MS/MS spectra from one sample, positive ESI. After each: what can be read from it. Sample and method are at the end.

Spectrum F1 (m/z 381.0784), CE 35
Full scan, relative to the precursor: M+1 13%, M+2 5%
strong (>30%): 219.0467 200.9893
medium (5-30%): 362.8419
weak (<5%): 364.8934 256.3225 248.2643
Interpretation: Formula: undetermined. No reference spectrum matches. Retention time: 13.7 min.

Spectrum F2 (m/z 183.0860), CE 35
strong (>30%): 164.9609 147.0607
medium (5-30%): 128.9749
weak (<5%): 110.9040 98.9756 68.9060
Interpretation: Tentative composition C6H15O6+. Some main peaks are unassigned, so the spectrum may be mixed. The spectrum may be mixed. Retention time: 13.8 min.

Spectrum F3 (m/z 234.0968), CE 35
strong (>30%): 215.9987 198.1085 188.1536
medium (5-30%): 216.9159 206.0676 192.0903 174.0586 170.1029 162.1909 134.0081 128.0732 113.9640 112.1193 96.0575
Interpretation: Tentative composition C9H16NO6+. Another ion of the same compound would help confirm this. Some main peaks are unassigned, so the spectrum may be mixed. Retention time: 13.4 min.

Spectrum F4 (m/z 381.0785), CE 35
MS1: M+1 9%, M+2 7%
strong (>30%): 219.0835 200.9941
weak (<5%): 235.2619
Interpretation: Tentative formulas, best first: C15H18NaO10+ (score 0.64, explains 87%). The first would be C15H18O10 as [M+Na]+. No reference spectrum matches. Retention time: 13.3 min.

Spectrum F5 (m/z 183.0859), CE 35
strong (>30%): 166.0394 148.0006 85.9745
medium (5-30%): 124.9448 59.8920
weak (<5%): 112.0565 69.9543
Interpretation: Tentative composition C6H15O6+. This scan alone may not settle the call. Some main peaks are unassigned, so the spectrum may be mixed. The spectrum may be mixed. Retention time: 12.3 min.

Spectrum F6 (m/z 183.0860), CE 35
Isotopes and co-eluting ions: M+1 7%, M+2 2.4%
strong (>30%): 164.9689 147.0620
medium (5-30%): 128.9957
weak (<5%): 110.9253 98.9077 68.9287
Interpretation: Tentative composition C6H15O6+. Some main peaks are unassigned, so the spectrum may be mixed. Retention time: 12.6 min.

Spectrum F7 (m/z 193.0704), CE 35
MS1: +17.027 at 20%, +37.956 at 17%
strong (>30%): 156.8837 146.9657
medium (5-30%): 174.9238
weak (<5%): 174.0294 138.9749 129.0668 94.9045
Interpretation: Tentative composition C7H13O6+. This scan alone may not settle the call. Some main peaks are unassigned, so the spectrum may be mixed. Retention time: 13.3 min.

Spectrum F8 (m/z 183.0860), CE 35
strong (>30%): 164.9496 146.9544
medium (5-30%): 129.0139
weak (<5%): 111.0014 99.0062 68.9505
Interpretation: Tentative composition C6H15O6+. This scan alone may not settle the call. Some main peaks are unassigned, so the spectrum may be mixed. The spectrum may be mixed. Retention time: 12.6 min.

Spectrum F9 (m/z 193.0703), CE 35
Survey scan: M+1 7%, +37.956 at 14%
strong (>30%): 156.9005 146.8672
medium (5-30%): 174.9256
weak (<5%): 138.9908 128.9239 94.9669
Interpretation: Tentative composition C7H13O6+. This scan alone may not settle the call. Some main peaks are unassigned, so the spectrum may be mixed. Retention time: 13.4 min.

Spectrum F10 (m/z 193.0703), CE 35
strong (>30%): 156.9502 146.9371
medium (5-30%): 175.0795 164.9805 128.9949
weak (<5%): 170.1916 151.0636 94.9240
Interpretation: Tentative composition C7H13O6+. This scan alone may not settle the call. Some main peaks are unassigned, so the spectrum may be mixed. Retention time: 14.3 min.

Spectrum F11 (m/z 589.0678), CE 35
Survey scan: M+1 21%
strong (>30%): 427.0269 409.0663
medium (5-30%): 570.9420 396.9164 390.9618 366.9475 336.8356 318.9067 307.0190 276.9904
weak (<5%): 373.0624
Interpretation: Tentative formulas, best first: C19H23N2NaO16P+ (score 0.09, explains 88%). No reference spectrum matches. Retention time: 15.0 min.

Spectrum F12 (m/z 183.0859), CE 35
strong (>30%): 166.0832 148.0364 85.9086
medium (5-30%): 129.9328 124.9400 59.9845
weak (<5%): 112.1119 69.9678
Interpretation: Tentative composition C6H15O6+. The spectrum may be mixed. Retention time: 12.3 min.

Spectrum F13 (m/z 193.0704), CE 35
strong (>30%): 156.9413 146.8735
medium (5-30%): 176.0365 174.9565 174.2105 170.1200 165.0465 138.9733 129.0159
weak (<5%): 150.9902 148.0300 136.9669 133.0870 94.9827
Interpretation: Tentative composition C7H13O6+. This scan alone may not settle the call. Some main peaks are unassigned, so the spectrum may be mixed. Retention time: 14.2 min.

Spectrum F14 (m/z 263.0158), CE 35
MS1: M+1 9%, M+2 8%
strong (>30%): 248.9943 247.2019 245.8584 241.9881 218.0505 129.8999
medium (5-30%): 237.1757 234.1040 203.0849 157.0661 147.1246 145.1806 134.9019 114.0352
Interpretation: Formula: undetermined. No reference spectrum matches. Retention time: 13.6 min.

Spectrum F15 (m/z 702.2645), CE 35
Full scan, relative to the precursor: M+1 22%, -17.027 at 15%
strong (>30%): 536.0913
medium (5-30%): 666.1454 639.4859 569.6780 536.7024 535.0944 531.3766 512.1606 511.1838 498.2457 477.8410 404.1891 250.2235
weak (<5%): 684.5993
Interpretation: Formula: undetermined. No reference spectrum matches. Retention time: 14.7 min.

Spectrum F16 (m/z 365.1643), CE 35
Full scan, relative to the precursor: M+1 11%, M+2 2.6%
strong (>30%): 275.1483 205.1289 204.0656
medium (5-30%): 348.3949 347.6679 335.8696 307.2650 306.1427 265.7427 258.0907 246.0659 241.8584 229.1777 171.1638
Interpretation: Tentative composition C12H29O12+. Another ion of the same compound would help confirm this. Some main peaks are unassigned, so the spectrum may be mixed. Retention time: 12.3 min.

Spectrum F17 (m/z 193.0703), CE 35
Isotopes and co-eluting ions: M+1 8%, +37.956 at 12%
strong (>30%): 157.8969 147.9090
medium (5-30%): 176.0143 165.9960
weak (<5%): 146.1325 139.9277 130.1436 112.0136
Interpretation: Tentative composition C7H13O6+. This scan alone may not settle the call. Some main peaks are unassigned, so the spectrum may be mixed. Retention time: 13.6 min.

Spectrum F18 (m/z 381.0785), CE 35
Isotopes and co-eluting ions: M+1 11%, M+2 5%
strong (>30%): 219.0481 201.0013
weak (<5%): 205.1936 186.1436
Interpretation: Tentative formulas, best first: C21H17O5S+ (score 0.56, explains 75%); C15H18NaO10+ (score 0.29, explains 75%); C13H21N2O7S2+ (score 0.15, explains 75%). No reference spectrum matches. Retention time: 12.9 min.

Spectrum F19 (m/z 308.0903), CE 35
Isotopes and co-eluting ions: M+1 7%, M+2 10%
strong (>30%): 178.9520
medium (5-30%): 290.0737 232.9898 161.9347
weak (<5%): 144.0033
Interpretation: Tentative formulas, best first: C10H18N3O6S+ (score 0.10, explains 43%). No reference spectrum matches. Retention time: 14.4 min.

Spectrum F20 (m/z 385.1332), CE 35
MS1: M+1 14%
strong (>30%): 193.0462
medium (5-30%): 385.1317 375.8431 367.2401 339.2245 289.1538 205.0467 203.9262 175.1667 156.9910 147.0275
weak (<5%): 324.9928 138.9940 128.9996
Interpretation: Formula: undetermined. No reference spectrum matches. Retention time: 13.4 min.

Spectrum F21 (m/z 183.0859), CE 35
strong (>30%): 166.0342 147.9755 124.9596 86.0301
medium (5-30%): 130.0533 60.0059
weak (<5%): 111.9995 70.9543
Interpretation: Tentative composition C6H15O6+. This scan alone may not settle the call. Some main peaks are unassigned, so the spectrum may be mixed. The spectrum may be mixed. Retention time: 12.3 min.

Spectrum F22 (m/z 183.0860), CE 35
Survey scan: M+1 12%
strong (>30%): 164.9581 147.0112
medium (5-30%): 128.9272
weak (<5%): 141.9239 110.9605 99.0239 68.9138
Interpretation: Tentative composition C6H15O6+. This scan alone may not settle the call. Some main peaks are unassigned, so the spectrum may be mixed. Retention time: 14.5 min.

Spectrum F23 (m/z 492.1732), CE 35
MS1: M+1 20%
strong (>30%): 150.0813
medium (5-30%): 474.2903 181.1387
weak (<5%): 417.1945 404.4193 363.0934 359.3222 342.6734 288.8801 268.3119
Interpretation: Formula: undetermined. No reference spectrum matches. Retention time: 14.6 min.

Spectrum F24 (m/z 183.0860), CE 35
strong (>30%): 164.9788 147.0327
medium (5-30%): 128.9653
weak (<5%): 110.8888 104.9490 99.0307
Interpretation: Tentative composition C6H15O6+. Some main peaks are unassigned, so the spectrum may be mixed. The spectrum may be mixed. Retention time: 13.9 min.

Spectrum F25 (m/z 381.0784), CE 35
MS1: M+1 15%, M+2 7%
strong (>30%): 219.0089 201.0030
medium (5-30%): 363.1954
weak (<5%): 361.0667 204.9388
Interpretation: Tentative formulas, best first: C12H17N2O12+ (score 0.26, explains 56%). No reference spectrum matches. Retention time: 13.7 min.

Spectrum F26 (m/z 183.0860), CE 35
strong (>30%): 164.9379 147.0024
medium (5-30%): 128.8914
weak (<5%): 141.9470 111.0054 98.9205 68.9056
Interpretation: Tentative composition C6H15O6+. This scan alone may not settle the call. Some main peaks are unassigned, so the spectrum may be mixed. The spectrum may be mixed. Retention time: 14.8 min.

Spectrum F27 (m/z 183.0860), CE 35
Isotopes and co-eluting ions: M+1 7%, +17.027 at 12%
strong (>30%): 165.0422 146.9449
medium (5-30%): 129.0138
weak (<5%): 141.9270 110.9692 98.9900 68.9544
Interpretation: Tentative composition C6H15O6+. This scan alone may not settle the call. Some main peaks are unassigned, so the spectrum may be mixed. Retention time: 14.4 min.

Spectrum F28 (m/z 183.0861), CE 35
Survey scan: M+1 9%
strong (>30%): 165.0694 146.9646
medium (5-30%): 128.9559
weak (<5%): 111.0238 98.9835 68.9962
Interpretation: Tentative composition C6H15O6+. Some main peaks are unassigned, so the spectrum may be mixed. Retention time: 13.0 min.

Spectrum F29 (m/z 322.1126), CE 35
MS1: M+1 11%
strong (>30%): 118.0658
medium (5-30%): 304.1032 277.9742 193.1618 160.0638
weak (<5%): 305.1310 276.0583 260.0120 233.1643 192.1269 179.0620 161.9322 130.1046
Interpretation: Neutral losses: H2O to 304.1032. Formula: undetermined. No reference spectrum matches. Retention time: 14.1 min.

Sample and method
Listed for the study as a whole: Petroselinum crispum, blank sample
Mass spectrometer: LTQ-FT (Thermo Fisher Scientific)
This injection: cultivar: Paramount; treatment: greenhouse grown; organism: Petroselinum crispum; tissue: shoot
Title: LC-MS analysis of parsley
